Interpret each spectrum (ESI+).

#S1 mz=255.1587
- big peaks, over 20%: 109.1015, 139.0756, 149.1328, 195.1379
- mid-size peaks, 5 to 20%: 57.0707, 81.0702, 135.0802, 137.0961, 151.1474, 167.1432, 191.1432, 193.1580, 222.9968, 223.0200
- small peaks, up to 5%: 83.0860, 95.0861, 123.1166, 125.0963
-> Ion C14H23O4+, likely [M+H]+ of C14H22O4; structure open. Retention 254 s.
Fragment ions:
  195.1379 C12H19O2+
  193.1580 C13H21O+
  191.1432 C13H19O+
  167.1432 C11H19O+
  151.1474 C11H19+
  149.1328 C11H17+
  139.0756 C8H11O2+
  137.0961 C9H13O+
  135.0802 C9H11O+
  125.0963 C8H13O+
  123.1166 C9H15+
  109.1015 C8H13+
  95.0861 C7H11+
  83.0860 C6H11+
  81.0702 C6H9+
  57.0707 C4H9+

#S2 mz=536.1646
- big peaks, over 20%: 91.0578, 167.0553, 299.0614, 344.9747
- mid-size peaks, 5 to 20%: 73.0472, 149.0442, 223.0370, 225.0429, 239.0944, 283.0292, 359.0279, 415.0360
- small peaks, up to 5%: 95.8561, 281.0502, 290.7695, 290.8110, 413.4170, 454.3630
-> Likely siloxane background ion. Retention 440 s.

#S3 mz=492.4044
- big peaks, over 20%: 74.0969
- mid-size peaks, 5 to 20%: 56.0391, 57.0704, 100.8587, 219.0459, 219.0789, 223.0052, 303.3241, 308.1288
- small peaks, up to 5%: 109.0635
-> Fragments with one fitting formula: 74.0969 C4H12N+, 57.0704 C4H9+. No confident formula. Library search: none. Retention 203 s.

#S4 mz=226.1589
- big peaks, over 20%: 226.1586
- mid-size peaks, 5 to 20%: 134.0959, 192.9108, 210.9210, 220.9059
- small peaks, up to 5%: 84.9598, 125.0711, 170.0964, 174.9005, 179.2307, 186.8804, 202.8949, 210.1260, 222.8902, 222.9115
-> Precursor loses C4H8 to 170.0964. Fragments with one fitting formula: 170.0964 C12H12N+. No confident formula. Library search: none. Retention 485 s.

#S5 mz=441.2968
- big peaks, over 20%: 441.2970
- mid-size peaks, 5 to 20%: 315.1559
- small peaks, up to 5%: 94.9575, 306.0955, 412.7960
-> Best ion formula, uncertain: C26H42NaO4+. Retention 393 s.

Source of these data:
MS platform: Q Exactive HF
Study design: Non-targeted metabolomics compares Pseudomonas donghuensis SVBP6 wild type with a mutant strain, sampled at different growth phases, to find a fungistatic metabolite. Medium-only controls and blanks are included.
Sample metadata: run type: blank
Project: Pseudomonas donghuensis - fungistatic metabolite - Kinetic profile
Accession: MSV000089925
